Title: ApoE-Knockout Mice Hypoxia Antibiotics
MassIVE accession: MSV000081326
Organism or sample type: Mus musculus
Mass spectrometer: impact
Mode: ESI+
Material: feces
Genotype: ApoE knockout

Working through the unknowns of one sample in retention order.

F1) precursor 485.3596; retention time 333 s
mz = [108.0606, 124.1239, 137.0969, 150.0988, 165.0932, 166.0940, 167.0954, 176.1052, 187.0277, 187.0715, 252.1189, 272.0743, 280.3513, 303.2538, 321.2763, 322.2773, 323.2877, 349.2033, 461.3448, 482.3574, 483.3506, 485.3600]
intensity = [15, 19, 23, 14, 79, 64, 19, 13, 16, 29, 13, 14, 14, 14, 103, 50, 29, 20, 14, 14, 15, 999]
Best ion formula, uncertain: C29H50NaO4+. Another ion of the same compound would help confirm this.

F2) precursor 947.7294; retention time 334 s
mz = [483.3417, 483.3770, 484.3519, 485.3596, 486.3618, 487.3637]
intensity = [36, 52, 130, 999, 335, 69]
Best ion formula, uncertain: C58H100NaO8+. Another ion of the same compound would help confirm this.
Peak formulas, by exact mass: m/z 483.3770 C30H52NaO3+

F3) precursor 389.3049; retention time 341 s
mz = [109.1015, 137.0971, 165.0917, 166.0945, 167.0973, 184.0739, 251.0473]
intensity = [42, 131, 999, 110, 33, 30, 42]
Best ion formula, uncertain: C25H41O3+. A better scan would help confirm this.
Peak formulas, by exact mass: m/z 109.1015 C8H13+; m/z 137.0971 C9H13O+; m/z 165.0917 C10H13O2+

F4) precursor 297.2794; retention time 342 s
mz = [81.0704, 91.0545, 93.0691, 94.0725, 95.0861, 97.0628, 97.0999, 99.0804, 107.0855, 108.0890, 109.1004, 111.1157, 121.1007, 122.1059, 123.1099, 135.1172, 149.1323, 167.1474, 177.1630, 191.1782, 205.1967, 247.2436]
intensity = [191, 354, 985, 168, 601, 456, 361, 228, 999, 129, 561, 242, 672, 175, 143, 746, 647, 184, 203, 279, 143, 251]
Ion C19H37O2+, likely [M+H]+ of C19H36O2; structure open. Likely class: Fatty Acyls.
Peak formulas, by exact mass: m/z 81.0704 C6H9+; m/z 91.0545 C7H7+; m/z 93.0691 C7H9+; m/z 95.0861 C7H11+; m/z 97.0999 C7H13+; m/z 99.0804 C6H11O+; m/z 107.0855 C8H11+; m/z 109.1004 C8H13+; m/z 111.1157 C8H15+; m/z 121.1007 C9H13+; m/z 135.1172 C10H15+; m/z 149.1323 C11H17+; m/z 247.2436 C18H31+ (loss of CH6O2)

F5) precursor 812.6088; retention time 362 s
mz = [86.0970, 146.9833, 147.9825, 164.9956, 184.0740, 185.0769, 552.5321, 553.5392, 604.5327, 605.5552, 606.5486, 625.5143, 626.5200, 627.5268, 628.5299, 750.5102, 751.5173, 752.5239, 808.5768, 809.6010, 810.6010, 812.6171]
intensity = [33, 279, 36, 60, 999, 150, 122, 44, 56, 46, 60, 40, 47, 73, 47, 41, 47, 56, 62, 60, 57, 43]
Best ion formula, uncertain: C46H87NO8P+.
Peak formulas, by exact mass: m/z 146.9833 C4H4O4P+; m/z 164.9956 C4H6O5P+; m/z 184.0740 C5H15NO4P+; m/z 552.5321 C35H70NO3+; m/z 553.5392 C39H69O+; m/z 604.5327 C38H70NO4+; m/z 605.5552 C39H73O4+; m/z 606.5486 C38H72NO4+; m/z 625.5143 C34H74O7P+; m/z 628.5299 C40H70NO4+; m/z 812.6171 precursor

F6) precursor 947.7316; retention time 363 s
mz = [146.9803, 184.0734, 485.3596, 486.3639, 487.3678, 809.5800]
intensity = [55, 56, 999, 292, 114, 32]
Ion C58H100NaO8+, likely [2M+Na]+ of C29H50O4; structure open. Likely class: Prenol lipids. Another ion of the same compound would help confirm this.

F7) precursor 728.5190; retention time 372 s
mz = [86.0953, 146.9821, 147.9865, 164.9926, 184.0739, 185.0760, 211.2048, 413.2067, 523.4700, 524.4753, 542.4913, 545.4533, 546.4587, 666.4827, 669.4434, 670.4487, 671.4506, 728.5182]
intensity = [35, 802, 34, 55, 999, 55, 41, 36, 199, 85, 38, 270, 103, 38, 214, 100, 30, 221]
Best ion formula, uncertain: C38H76NNaO8P+. Likely class: Glycerophospholipids.
Peak formulas, by exact mass: m/z 146.9821 C2H5NaO4P+; m/z 164.9926 C2H7NaO5P+; m/z 211.2048 C14H27O+; m/z 669.4434 C35H67NaO8P+ (loss of C3H9N); m/z 728.5182 precursor

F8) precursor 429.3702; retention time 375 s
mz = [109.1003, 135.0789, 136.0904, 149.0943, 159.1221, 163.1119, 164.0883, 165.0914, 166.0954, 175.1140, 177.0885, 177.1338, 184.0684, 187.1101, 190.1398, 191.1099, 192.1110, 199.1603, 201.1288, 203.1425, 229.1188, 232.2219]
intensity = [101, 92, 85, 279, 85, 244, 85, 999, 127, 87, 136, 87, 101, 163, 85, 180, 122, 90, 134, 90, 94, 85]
Best ion formula, uncertain: C29H49O2+.
Peak formulas, by exact mass: m/z 109.1003 C8H13+; m/z 163.1119 C11H15O+; m/z 165.0914 C10H13O2+; m/z 201.1288 C14H17O+; m/z 203.1425 C14H19O+

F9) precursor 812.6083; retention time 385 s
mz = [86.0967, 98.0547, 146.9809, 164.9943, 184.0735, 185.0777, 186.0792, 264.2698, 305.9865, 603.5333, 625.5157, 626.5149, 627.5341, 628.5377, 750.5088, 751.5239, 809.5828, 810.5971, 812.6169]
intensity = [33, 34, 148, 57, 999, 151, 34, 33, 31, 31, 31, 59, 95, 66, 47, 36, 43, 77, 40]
Ion C46H87NO8P+, likely [M+H]+ of C46H86NO8P; structure open. Likely class: Glycerophospholipids.
Peak formulas, by exact mass: m/z 164.9943 C4H6O5P+; m/z 184.0735 C5H15NO4P+; m/z 626.5149 C33H73NO7P+; m/z 627.5341 C41H71O4+; m/z 628.5377 C37H75NO4P+; m/z 812.6169 precursor

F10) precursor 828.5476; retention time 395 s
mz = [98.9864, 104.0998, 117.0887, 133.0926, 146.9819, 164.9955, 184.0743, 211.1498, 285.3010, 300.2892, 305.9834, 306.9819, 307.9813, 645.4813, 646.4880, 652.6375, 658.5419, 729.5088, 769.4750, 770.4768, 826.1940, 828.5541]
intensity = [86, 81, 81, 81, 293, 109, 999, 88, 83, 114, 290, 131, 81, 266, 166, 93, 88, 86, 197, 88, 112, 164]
Probably PC 40:9, C48H78NO8P, as [M+H]+. A better scan would help confirm this.
Peak formulas, by exact mass: m/z 164.9955 C4H6O5P+; m/z 211.1498 C16H19+; m/z 300.2892 C18H38NO2+; m/z 658.5419 C41H72NO5+; m/z 769.4750 C45H70O8P+ (loss of C3H9N); m/z 828.5541 precursor

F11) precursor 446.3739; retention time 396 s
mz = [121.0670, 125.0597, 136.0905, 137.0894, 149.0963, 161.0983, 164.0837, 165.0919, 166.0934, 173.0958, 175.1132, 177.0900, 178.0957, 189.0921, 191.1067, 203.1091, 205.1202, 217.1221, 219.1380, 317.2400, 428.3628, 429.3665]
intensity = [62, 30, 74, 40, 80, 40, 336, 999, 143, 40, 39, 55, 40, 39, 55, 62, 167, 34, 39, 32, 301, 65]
Best ion formula, uncertain: C29H49O3+. What was isolated is the M+1 isotope of that ion.

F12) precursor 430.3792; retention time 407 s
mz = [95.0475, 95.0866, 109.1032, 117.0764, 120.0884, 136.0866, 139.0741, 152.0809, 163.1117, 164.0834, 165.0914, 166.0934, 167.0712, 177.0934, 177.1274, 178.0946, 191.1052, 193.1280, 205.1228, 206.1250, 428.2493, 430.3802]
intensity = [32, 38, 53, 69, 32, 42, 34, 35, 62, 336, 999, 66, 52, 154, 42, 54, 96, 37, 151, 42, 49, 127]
Best ion formula, uncertain: C29H49O2+. What was isolated is the M+1 isotope of that ion.

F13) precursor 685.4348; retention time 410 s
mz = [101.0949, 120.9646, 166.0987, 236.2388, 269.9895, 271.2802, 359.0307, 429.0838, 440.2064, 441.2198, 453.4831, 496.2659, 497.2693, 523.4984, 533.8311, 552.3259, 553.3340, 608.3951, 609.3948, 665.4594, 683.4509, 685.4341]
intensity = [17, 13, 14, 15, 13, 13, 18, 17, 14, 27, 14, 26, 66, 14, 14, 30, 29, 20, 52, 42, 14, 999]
Best ion formula, uncertain: C42H63NaO4P+. Another ion of the same compound would help confirm this.

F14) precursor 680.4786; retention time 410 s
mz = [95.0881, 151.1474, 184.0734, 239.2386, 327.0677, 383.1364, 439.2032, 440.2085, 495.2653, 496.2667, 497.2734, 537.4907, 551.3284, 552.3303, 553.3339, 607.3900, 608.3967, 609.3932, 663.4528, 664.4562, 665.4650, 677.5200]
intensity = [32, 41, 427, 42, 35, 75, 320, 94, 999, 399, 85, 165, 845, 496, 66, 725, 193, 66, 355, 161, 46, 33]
Best ion formula, uncertain: C42H67NO4P+. Likely class: Organic phosphoric acids and derivatives.
Peak formulas, by exact mass: m/z 151.1474 C11H19+; m/z 184.0734 C5H15NO4P+; m/z 239.2386 C16H31O+; m/z 439.2032 C26H32O4P+; m/z 495.2653 C30H40O4P+; m/z 551.3284 C34H48O4P+; m/z 607.3900 C38H56O4P+ (loss of C4H11N); m/z 663.4528 C42H64O4P+ (loss of NH3)

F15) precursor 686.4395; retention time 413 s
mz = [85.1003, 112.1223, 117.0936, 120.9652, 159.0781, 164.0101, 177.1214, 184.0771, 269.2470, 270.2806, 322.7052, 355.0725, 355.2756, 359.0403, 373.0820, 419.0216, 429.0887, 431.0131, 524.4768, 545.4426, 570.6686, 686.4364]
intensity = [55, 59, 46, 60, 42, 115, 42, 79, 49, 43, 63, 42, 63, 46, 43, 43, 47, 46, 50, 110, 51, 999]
Tentatively the lipid PS 30:2 (C36H66NO10P, [M+H-H2O]+).

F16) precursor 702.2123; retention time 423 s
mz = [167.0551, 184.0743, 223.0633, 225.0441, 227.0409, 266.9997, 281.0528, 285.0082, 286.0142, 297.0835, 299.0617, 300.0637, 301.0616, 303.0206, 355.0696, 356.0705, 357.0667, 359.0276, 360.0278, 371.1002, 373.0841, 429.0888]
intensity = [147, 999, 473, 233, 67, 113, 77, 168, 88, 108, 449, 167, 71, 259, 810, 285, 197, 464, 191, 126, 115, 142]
Likely siloxane background ion.

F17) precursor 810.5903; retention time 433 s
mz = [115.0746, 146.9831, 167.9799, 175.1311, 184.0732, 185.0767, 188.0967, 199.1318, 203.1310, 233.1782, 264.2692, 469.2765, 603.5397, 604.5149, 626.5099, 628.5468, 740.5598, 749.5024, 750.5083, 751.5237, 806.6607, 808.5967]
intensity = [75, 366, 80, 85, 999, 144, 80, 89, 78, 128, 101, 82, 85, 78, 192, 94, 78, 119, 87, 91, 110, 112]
Best ion formula, uncertain: C44H86NNaO8P+. A better scan would help confirm this.
Peak formulas, by exact mass: m/z 115.0746 C6H11O2+; m/z 264.2692 C18H34N+; m/z 751.5237 C41H77NaO8P+ (loss of C3H9N)

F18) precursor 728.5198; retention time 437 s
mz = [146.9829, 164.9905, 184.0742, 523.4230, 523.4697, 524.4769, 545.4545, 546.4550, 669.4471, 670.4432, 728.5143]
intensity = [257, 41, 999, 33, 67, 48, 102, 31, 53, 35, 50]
Best ion formula, uncertain: C38H76NNaO8P+. Likely class: Glycerophospholipids.
Peak formulas, by exact mass: m/z 669.4471 C35H67NaO8P+ (loss of C3H9N); m/z 728.5143 precursor

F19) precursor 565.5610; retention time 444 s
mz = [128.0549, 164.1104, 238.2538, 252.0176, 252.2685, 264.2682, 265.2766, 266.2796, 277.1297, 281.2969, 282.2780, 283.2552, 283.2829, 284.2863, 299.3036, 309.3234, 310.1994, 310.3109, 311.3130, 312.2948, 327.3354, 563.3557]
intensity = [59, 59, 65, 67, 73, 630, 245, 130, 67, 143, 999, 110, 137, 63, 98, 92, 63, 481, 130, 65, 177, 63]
[M+H]+ of C36H72N2O2; a weak lead is N-[2-(hexadecanoylamino)ethyl]octadecanamide, CCCCCCCCCCCCCCCCCC(=O)NCCNC(=O)CCCCCCCCCCCCCCC or something close to it.
Peak formulas, by exact mass: m/z 238.2538 C16H32N+; m/z 252.2685 C17H34N+; m/z 264.2682 C18H34N+; m/z 281.2969 C18H37N2+; m/z 282.2780 C18H36NO+; m/z 299.3036 C18H39N2O+; m/z 310.3109 C20H40NO+; m/z 327.3354 C20H43N2O+
Possible structures for C36H72N2O2 [M+H]+ (probability): N-[2-(hexadecanoylamino)ethyl]octadecanamide, CCCCCCCCCCCCCCCCCC(=O)NCCNC(=O)CCCCCCCCCCCCCCC, p=0.64; other, p=0.36

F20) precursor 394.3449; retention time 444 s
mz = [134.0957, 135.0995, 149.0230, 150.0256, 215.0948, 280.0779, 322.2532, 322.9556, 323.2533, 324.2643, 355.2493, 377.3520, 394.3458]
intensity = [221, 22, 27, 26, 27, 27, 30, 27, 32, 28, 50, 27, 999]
[M+H]+ of C28H43N; best candidate, uncertain: DODPA, CC(C)(C)CC(C)(C)c1ccc(Nc2ccc(C(C)(C)CC(C)(C)C)cc2)cc1.

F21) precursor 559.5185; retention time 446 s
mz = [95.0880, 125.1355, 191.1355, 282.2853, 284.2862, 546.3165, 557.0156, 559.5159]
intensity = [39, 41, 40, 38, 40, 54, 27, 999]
Best ion formula, uncertain: C34H68N2NaO2+. Another ion of the same compound would help confirm this.

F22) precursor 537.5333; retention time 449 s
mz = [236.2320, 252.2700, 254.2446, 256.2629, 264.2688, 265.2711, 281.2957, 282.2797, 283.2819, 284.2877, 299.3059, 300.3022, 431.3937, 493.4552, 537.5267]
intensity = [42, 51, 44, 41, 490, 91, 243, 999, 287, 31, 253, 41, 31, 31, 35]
Best ion formula, uncertain: C34H69N2O2+.
Peak formulas, by exact mass: m/z 252.2700 C17H34N+; m/z 256.2629 C16H34NO+; m/z 264.2688 C18H34N+; m/z 281.2957 C18H37N2+; m/z 282.2797 C18H36NO+; m/z 299.3059 C18H39N2O+
Possible structures for C34H68N2O2 [M+H]+ (probability): N-[2-(hexadecanoylamino)ethyl]hexadecanamide, CCCCCCCCCCCCCCCC(=O)NCCNC(=O)CCCCCCCCCCCCCCC, p=0.33; N-(2-aminoethyl)-N-hexadecanoylhexadecanamide, CCCCCCCCCCCCCCCC(=O)N(CCN)C(=O)CCCCCCCCCCCCCCC, p=0.04; other, p=0.63
